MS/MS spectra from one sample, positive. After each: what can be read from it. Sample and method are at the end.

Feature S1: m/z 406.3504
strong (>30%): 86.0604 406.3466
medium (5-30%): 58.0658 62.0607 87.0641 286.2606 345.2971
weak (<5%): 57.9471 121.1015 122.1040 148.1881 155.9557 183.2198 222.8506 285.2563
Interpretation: C25H45N2O2+; most likely C25H44N2O2 as [M+H]+. No structure assigned. Class: Steroids and steroid derivatives. What was isolated is the M+1 isotope of that ion. (p = 0.80). RT = 5.8 min

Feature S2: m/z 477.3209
strong (>30%): 151.0753 [C9H11O2+]
medium (5-30%): 118.0863 123.1169 [C9H15+] 165.0915 [C10H13O2+] 191.1064 [C12H15O2+] 205.1217 [C13H17O2+] 317.2105 [C20H29O3+] 360.2896
weak (<5%): 77.8704 109.1013 [C8H13+] 120.9223 150.8049 155.9354 211.8721 227.0369 431.2560 459.3076
Interpretation: Tentative composition C28H45O6+. (p = 0.82). RT = 5.9 min

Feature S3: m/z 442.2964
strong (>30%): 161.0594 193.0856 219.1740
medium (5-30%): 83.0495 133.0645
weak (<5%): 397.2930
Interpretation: Fragments with one fitting formula: 133.0645 C9H9O+, 83.0495 C5H7O+. No formula scored well. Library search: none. RT = 6.4 min

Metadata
Organism or sample type: Zamioculcas zamiifolia
Acquired on: Orbitrap Fusion
Sample: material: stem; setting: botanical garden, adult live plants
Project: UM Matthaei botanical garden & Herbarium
